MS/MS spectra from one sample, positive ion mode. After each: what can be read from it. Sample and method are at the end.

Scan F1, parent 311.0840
1. 311.0808 <999> precursor
2. 293.2113 <158>
3. 275.2007 <203>
4. 247.0731 <318>
5. 238.0677 <298>
6. 156.0770 <539> C6H10N3O2+
7. 156.0111 <372> C6H6NO2S+
8. 127.1122 <128>
9. 125.0961 <218> C8H13O+
10. 123.0808 <170> C8H11O+
11. 119.0857 <143> C9H11+
12. 109.1014 <131> C8H13+
13. 108.0448 <453> C6H6NO+
14. 107.0859 <188> C8H11+
15. 105.0702 <149> C8H9+
16. 99.0446 <125> C5H7O2+
17. 95.0860 <224> C7H11+
18. 93.0702 <210> C7H9+
19. 92.0499 <154> C6H6N+
20. 81.0704 <224> C6H9+
21. 69.0342 <175> C4H5O+
22. 67.0549 <125> C5H7+
Which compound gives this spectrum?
[M+H]+ of C12H14N4O4S; probably Sulfadimethoxine, COc1cc(NS(=O)(=O)c2ccc(N)cc2)nc(OC)n1 or a near isomer. This scan alone may not settle the call. It comes off at 241 s.
Possible structures for C12H14N4O4S [M+H]+ (probability): Sulfadimethoxine, COc1cc(NS(=O)(=O)c2ccc(N)cc2)nc(OC)n1 0.31; Sulfadoxine, COc1ncnc(NS(=O)(=O)c2ccc(N)cc2)c1OC 0.06; sulphamoprine, COc1cc(OC)nc(NS(=O)(=O)c2ccc(N)cc2)n1 0.05; not listed 0.58

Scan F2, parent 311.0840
1. 311.0808 <999> precursor
2. 293.2107 <174>
3. 293.1753 <152>
4. 275.2004 <189>
5. 247.0727 <315> C12H11N2O4+
6. 238.0672 <140>
7. 156.0768 <522> C6H10N3O2+
8. 156.0117 <367> C6H6NO2S+
9. 125.0966 <226> C8H13O+
10. 123.0807 <174> C8H11O+
11. 121.1011 <134> C9H13+
12. 119.0856 <125> C9H11+
13. 109.1016 <133> C8H13+
14. 108.0448 <417> C6H6NO+
15. 107.0860 <173> C8H11+
16. 105.0703 <150> C8H9+
17. 95.0860 <171> C7H11+
18. 93.0704 <163> C7H9+
19. 92.0500 <164> C6H6N+
20. 81.0703 <213> C6H9+
21. 69.0342 <149> C4H5O+
22. 67.0550 <129> C5H7+
Annotation?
[M+H]+ of C12H14N4O4S; probably Sulfadimethoxine, COc1cc(NS(=O)(=O)c2ccc(N)cc2)nc(OC)n1 or a near isomer. This scan alone may not settle the call. It comes off at 242 s.
Possible structures for C12H14N4O4S [M+H]+ (probability): Sulfadimethoxine, COc1cc(NS(=O)(=O)c2ccc(N)cc2)nc(OC)n1 0.35; Sulfadoxine, COc1ncnc(NS(=O)(=O)c2ccc(N)cc2)c1OC 0.07; sulphamoprine, COc1cc(OC)nc(NS(=O)(=O)c2ccc(N)cc2)n1 0.05; not listed 0.53

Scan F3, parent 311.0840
1. 311.0805 <999> precursor
2. 293.2114 <347>
3. 275.1997 <457>
4. 211.1692 <423>
5. 193.1590 <420>
6. 189.1275 <381> C11H15N3+•
7. 156.0767 <547> C6H10N3O2+
8. 156.0117 <362> C6H6NO2S+
9. 155.1067 <394> C9H15O2+
10. 127.1120 <564>
11. 125.0963 <529> C8H13O+
12. 123.0803 <472> C8H11O+
13. 109.1014 <280> C8H13+
14. 108.0447 <416> C6H6NO+
15. 107.0859 <559> C8H11+
16. 105.0705 <300> C8H9+
17. 99.0447 <257> C5H7O2+
18. 95.0858 <375> C7H11+
19. 93.0702 <316> C7H9+
20. 81.0705 <402> C6H9+
21. 71.0498 <255> C4H7O+
22. 67.0549 <306> C5H7+
What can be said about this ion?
Ion formula probably C12H15N4O4S+. This scan alone may not settle the call. It comes off at 245 s.

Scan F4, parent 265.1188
1. 247.1326 <861>
2. 207.1018 <378> C12H15O3+
3. 205.1226 <436>
4. 161.0960 <457> C11H13O+
5. 159.1179 <314> C12H15+
6. 145.1014 <370> C11H13+
7. 135.0807 <442> C9H11O+
8. 123.0805 <436> C8H11O+
9. 121.1015 <453> C9H13+
10. 121.0653 <345> C8H9O+ from *C(=O)Cc1ccccc1
11. 119.0858 <451> C9H11+
12. 109.0653 <537> C7H9O+
13. 107.0858 <393> C8H11+
14. 105.0702 <425> C8H9+
15. 99.0444 <819> C5H7O2+
16. 95.0859 <432> C7H11+
17. 95.0498 <375> C6H7O+
18. 93.0702 <999> C7H9+ from *Cc1ccccc1
19. 91.0548 <419> C7H7+ benzyl/tropylium
20. 85.0654 <401> C5H9O+
21. 81.0705 <476> C6H9+
22. 67.0550 <475> C5H7+
Which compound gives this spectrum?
Likely Phenylacetylglutamine, NC(=O)CCC(NC(=O)Cc1ccccc1)C(=O)O (C13H16N2O4, [M+H]+). Likely class: Carboxylic acids and derivatives. This scan alone may not settle the call. It comes off at 245 s.
Possible structures for C13H16N2O4 [M+H]+ (probability): Phenylacetylglutamine, NC(=O)CCC(NC(=O)Cc1ccccc1)C(=O)O 0.75; (2-phenylacetyl) (2S)-2,5-diamino-5-oxopentanoate, NC(=O)CCC(N)C(=O)OC(=O)Cc1ccccc1 0.04; not listed 0.21

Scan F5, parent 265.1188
1. 247.1325 <431>
2. 217.0862 <487>
3. 205.1221 <230>
4. 205.0859 <793> C12H13O3+
5. 190.0625 <288> C11H10O3+•
6. 173.0597 <999> C11H9O2+
7. 147.0804 <211> C10H11O+
8. 145.1016 <236> C11H13+
9. 145.0650 <663> C10H9O+
10. 135.0805 <224> C9H11O+
11. 123.0807 <242> C8H11O+
12. 119.0860 <225> C9H11+
13. 117.0700 <366> C9H9+
14. 109.0652 <243> C7H9O+
15. 107.0860 <251> C8H11+
16. 99.0444 <371> C5H7O2+
17. 95.0861 <319> C7H11+
18. 95.0496 <307> C6H7O+
19. 93.0705 <436> C7H9+
20. 81.0704 <357> C6H9+
21. 71.0498 <216> C4H7O+
22. 67.0550 <235> C5H7+
Best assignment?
Ion formula probably C13H17N2O4+. It comes off at 242 s.

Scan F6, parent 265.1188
1. 247.1327 <595>
2. 217.0862 <473>
3. 205.1225 <418>
4. 205.0861 <761> C12H13O3+
5. 173.0598 <999> C11H9O2+
6. 161.0958 <376> C11H13O+
7. 145.0648 <746> C10H9O+
8. 135.0805 <393> C9H11O+
9. 131.0856 <381> C10H11+
10. 121.1015 <505> C9H13+
11. 119.0857 <544> C9H11+
12. 117.0701 <375> C9H9+
13. 109.0649 <379> C7H9O+
14. 107.0862 <544> C8H11+
15. 105.0702 <412> C8H9+
16. 99.0445 <692> C5H7O2+
17. 95.0860 <571> C7H11+
18. 95.0496 <445> C6H7O+
19. 93.0704 <630> C7H9+
20. 91.0546 <386> C7H7+
21. 81.0704 <584> C6H9+
22. 71.0498 <398> C4H7O+
Best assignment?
Ion formula probably C13H17N2O4+. It comes off at 243 s.

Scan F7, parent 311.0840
1. 311.0807 <966> precursor
2. 293.2107 <679>
3. 275.2001 <741>
4. 211.1692 <818>
5. 193.1588 <715>
6. 175.1488 <411>
7. 165.1277 <384>
8. 156.0770 <721> C6H10N3O2+
9. 156.0115 <400> C6H6NO2S+
10. 155.1067 <501> C9H15O2+
11. 149.0965 <372> C10H13O+
12. 127.1119 <694>
13. 125.0963 <562> C8H13O+
14. 123.0807 <654> C8H11O+
15. 109.1015 <403> C8H13+
16. 108.0446 <406> C6H6NO+
17. 107.0859 <999> C8H11+
18. 105.0702 <492> C8H9+
19. 95.0860 <474> C7H11+
20. 93.0702 <425> C7H9+
21. 81.0705 <492> C6H9+
22. 71.0498 <580> C4H7O+
Best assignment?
[M+H]+ of C12H14N4O4S; probably Sulfadimethoxine, COc1cc(NS(=O)(=O)c2ccc(N)cc2)nc(OC)n1 or a near isomer. This scan alone may not settle the call. It comes off at 246 s.
Possible structures for C12H14N4O4S [M+H]+ (probability): Sulfadimethoxine, COc1cc(NS(=O)(=O)c2ccc(N)cc2)nc(OC)n1 0.31; Sulfadoxine, COc1ncnc(NS(=O)(=O)c2ccc(N)cc2)c1OC 0.06; sulphamoprine, COc1cc(OC)nc(NS(=O)(=O)c2ccc(N)cc2)n1 0.05; not listed 0.58

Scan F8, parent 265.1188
1. 247.1331 <267>
2. 217.0862 <528>
3. 205.1227 <235>
4. 205.0863 <636> C12H13O3+
5. 190.0628 <413> C11H10O3+•
6. 173.0600 <999> C11H9O2+
7. 156.0572 <226> C11H8O+•
8. 145.1012 <268> C11H13+
9. 145.0649 <793> C10H9O+
10. 135.0809 <222> C9H11O+
11. 123.0806 <212> C8H11O+
12. 121.1016 <217> C9H13+
13. 119.0862 <210> C9H11+
14. 117.0700 <524> C9H9+
15. 109.0652 <241> C7H9O+
16. 107.0862 <230> C8H11+
17. 99.0444 <352> C5H7O2+
18. 95.0862 <318> C7H11+
19. 95.0496 <318> C6H7O+
20. 93.0703 <444> C7H9+
21. 81.0705 <312> C6H9+
22. 67.0550 <216> C5H7+
What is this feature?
Ion formula probably C13H17N2O4+. It comes off at 241 s.

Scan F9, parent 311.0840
1. 311.0809 <999> precursor
2. 293.2107 <213>
3. 275.2001 <230>
4. 189.1274 <155> C11H15N3+•
5. 156.0767 <600> C6H10N3O2+
6. 156.0112 <299> C6H6NO2S+
7. 155.1062 <149> C9H15O2+
8. 149.0963 <140> C10H13O+
9. 127.1117 <137>
10. 125.0964 <323> C8H13O+
11. 123.0805 <225> C8H11O+
12. 109.1015 <165> C8H13+
13. 109.0649 <184> C7H9O+
14. 108.0448 <462> C6H6NO+
15. 107.0860 <326> C8H11+
16. 105.0702 <156> C8H9+
17. 99.0444 <174> C5H7O2+
18. 95.0858 <267> C7H11+
19. 93.0703 <219> C7H9+
20. 81.0704 <226> C6H9+
21. 71.0499 <167> C4H7O+
22. 69.0342 <215> C4H5O+
Annotation?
[M+H]+ of C12H14N4O4S; a weak lead is Sulfadimethoxine, COc1cc(NS(=O)(=O)c2ccc(N)cc2)nc(OC)n1 or something close to it. This scan alone may not settle the call. It comes off at 244 s.
Possible structures for C12H14N4O4S [M+H]+ (probability): Sulfadimethoxine, COc1cc(NS(=O)(=O)c2ccc(N)cc2)nc(OC)n1 0.27; Sulfadoxine, COc1ncnc(NS(=O)(=O)c2ccc(N)cc2)c1OC 0.06; sulphamoprine, COc1cc(OC)nc(NS(=O)(=O)c2ccc(N)cc2)n1 0.04; not listed 0.63

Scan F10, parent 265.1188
1. 247.1313 <738>
2. 207.1021 <816> C12H15O3+
3. 205.1220 <558>
4. 161.0961 <485> C11H13O+
5. 159.1170 <458> C12H15+
6. 149.0961 <465> C10H13O+
7. 145.1009 <431> C11H13+
8. 123.0808 <431> C8H11O+
9. 121.1013 <514> C9H13+
10. 119.0859 <424> C9H11+
11. 109.0650 <610> C7H9O+
12. 107.0860 <433> C8H11+
13. 105.0704 <615> C8H9+
14. 99.0446 <999> C5H7O2+
15. 95.0859 <458> C7H11+
16. 95.0495 <508> C6H7O+
17. 93.0704 <758> C7H9+ from *Cc1ccccc1
18. 85.0654 <476> C5H9O+
19. 81.0704 <575> C6H9+
20. 71.0498 <475> C4H7O+
21. 67.0549 <443> C5H7+
22. 55.0550 <426> C4H7+
Annotation?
Likely Phenylacetylglutamine, NC(=O)CCC(NC(=O)Cc1ccccc1)C(=O)O (C13H16N2O4, [M+H]+). Likely class: Carboxylic acids and derivatives. This scan alone may not settle the call. It comes off at 246 s.
Possible structures for C13H16N2O4 [M+H]+ (probability): Phenylacetylglutamine, NC(=O)CCC(NC(=O)Cc1ccccc1)C(=O)O 0.75; (2-phenylacetyl) (2S)-2,5-diamino-5-oxopentanoate, NC(=O)CCC(N)C(=O)OC(=O)Cc1ccccc1 0.04; not listed 0.21

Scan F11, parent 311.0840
1. 311.0804 <999> precursor
2. 293.2102 <225>
3. 275.1997 <300>
4. 193.1590 <185>
5. 189.1277 <284>
6. 156.0768 <457> C6H10N3O2+
7. 156.0114 <329> C6H6NO2S+
8. 155.1068 <191> C9H15O2+
9. 149.0962 <176> C10H13O+
10. 127.1118 <259>
11. 125.0962 <339> C8H13O+
12. 123.0802 <301> C8H11O+
13. 119.0858 <181> C9H11+
14. 108.0448 <290> C6H6NO+
15. 107.0859 <309> C8H11+
16. 105.0699 <211> C8H9+
17. 99.0445 <190> C5H7O2+
18. 95.0860 <187> C7H11+
19. 93.0705 <222> C7H9+
20. 81.0704 <303> C6H9+
21. 69.0340 <230> C4H5O+
22. 67.0549 <167> C5H7+
Which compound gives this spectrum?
[M+H]+ of C12H14N4O4S; probably Sulfadimethoxine, COc1cc(NS(=O)(=O)c2ccc(N)cc2)nc(OC)n1 or a near isomer. This scan alone may not settle the call. It comes off at 245 s.
Possible structures for C12H14N4O4S [M+H]+ (probability): Sulfadimethoxine, COc1cc(NS(=O)(=O)c2ccc(N)cc2)nc(OC)n1 0.35; Sulfadoxine, COc1ncnc(NS(=O)(=O)c2ccc(N)cc2)c1OC 0.07; sulphamoprine, COc1cc(OC)nc(NS(=O)(=O)c2ccc(N)cc2)n1 0.05; not listed 0.53

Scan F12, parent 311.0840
1. 311.0808 <999> precursor
2. 293.2111 <130>
3. 293.1749 <141>
4. 275.2008 <145>
5. 247.0728 <188> C12H11N2O4+
6. 238.0682 <142> C9H10N4O4+•
7. 225.1121 <111> C10H15N3O3+•
8. 156.0766 <512> C6H10N3O2+
9. 156.0115 <308> C6H6NO2S+
10. 125.0962 <218> C8H13O+
11. 123.0807 <110> C8H11O+
12. 119.0856 <111> C9H11+
13. 108.0448 <335> C6H6NO+
14. 107.0859 <202> C8H11+
15. 105.0703 <141> C8H9+
16. 95.0859 <168> C7H11+
17. 93.0704 <117> C7H9+
18. 92.0499 <126> C6H6N+
19. 81.0705 <144> C6H9+
20. 71.0499 <127> C4H7O+
21. 69.0705 <127> C5H9+
22. 69.0341 <137> C4H5O+
Identity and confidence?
[M+H]+ of C12H14N4O4S; probably Sulfadimethoxine, COc1cc(NS(=O)(=O)c2ccc(N)cc2)nc(OC)n1 or a near isomer. This scan alone may not settle the call. It comes off at 243 s.
Possible structures for C12H14N4O4S [M+H]+ (probability): Sulfadimethoxine, COc1cc(NS(=O)(=O)c2ccc(N)cc2)nc(OC)n1 0.31; Sulfadoxine, COc1ncnc(NS(=O)(=O)c2ccc(N)cc2)c1OC 0.06; sulphamoprine, COc1cc(OC)nc(NS(=O)(=O)c2ccc(N)cc2)n1 0.05; not listed 0.58

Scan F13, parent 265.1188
1. 247.1331 <619>
2. 207.1013 <658> C12H15O3+
3. 205.1223 <487>
4. 189.0903 <383> C12H13O2+
5. 187.1121 <443>
6. 161.0962 <384> C11H13O+
7. 147.0801 <380> C10H11O+
8. 135.0807 <531> C9H11O+
9. 121.1014 <443> C9H13+
10. 119.0856 <475> C9H11+
11. 109.0649 <445> C7H9O+
12. 107.0858 <555> C8H11+
13. 105.0700 <455> C8H9+
14. 99.0444 <999> C5H7O2+
15. 95.0858 <626> C7H11+
16. 95.0495 <436> C6H7O+
17. 93.0702 <754> C7H9+ from *Cc1ccccc1
18. 85.0652 <360> C5H9O+
19. 81.0705 <664> C6H9+
20. 71.0498 <344> C4H7O+
21. 67.0548 <393> C5H7+
22. 55.0550 <505> C4H7+
Annotation?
Likely Phenylacetylglutamine, NC(=O)CCC(NC(=O)Cc1ccccc1)C(=O)O (C13H16N2O4, [M+H]+). Likely class: Carboxylic acids and derivatives. This scan alone may not settle the call. It comes off at 246 s.
Possible structures for C13H16N2O4 [M+H]+ (probability): Phenylacetylglutamine, NC(=O)CCC(NC(=O)Cc1ccccc1)C(=O)O 0.75; (2-phenylacetyl) (2S)-2,5-diamino-5-oxopentanoate, NC(=O)CCC(N)C(=O)OC(=O)Cc1ccccc1 0.04; not listed 0.21

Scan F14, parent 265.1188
1. 247.1338 <404>
2. 217.0856 <569>
3. 205.1221 <262>
4. 205.0859 <952> C12H13O3+
5. 190.0621 <425> C11H10O3+•
6. 173.0596 <999> C11H9O2+
7. 145.0649 <952> C10H9O+
8. 135.0804 <244> C9H11O+
9. 123.0804 <237> C8H11O+
10. 121.1012 <235> C9H13+
11. 117.0701 <402> C9H9+
12. 115.0546 <241> C9H7+
13. 109.0653 <318> C7H9O+
14. 107.0859 <276> C8H11+
15. 105.0703 <254> C8H9+
16. 99.0444 <423> C5H7O2+
17. 95.0859 <273> C7H11+
18. 95.0496 <269> C6H7O+
19. 93.0703 <337> C7H9+
20. 91.0546 <262> C7H7+
21. 81.0705 <287> C6H9+
22. 67.0549 <244> C5H7+
Identity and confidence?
Ion formula probably C13H17N2O4+. It comes off at 242 s.

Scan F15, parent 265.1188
1. 247.1687 <481>
2. 247.1323 <999>
3. 205.1220 <543>
4. 187.1113 <488>
5. 159.1168 <581> C12H15+
6. 145.1010 <484> C11H13+
7. 135.0806 <629> C9H11O+
8. 123.0806 <575> C8H11O+
9. 121.1011 <692> C9H13+
10. 119.0858 <594> C9H11+
11. 109.0652 <586> C7H9O+
12. 107.0859 <663> C8H11+
13. 105.0704 <850> C8H9+
14. 99.0444 <905> C5H7O2+
15. 95.0859 <735> C7H11+
16. 95.0495 <622> C6H7O+
17. 93.0702 <913> C7H9+
18. 91.0547 <529> C7H7+
19. 85.0653 <616> C5H9O+
20. 81.0705 <904> C6H9+
21. 79.0549 <496> C6H7+
22. 67.0549 <555> C5H7+
What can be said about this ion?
Composition C13H17N2O4+; not identified further. Likely class: Carboxylic acids and derivatives. This scan alone may not settle the call. It comes off at 244 s.

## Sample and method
Acquired on: Q Exactive Plus
Run type: blank
Study: Swabbing Project Massive Documents data
Keywords: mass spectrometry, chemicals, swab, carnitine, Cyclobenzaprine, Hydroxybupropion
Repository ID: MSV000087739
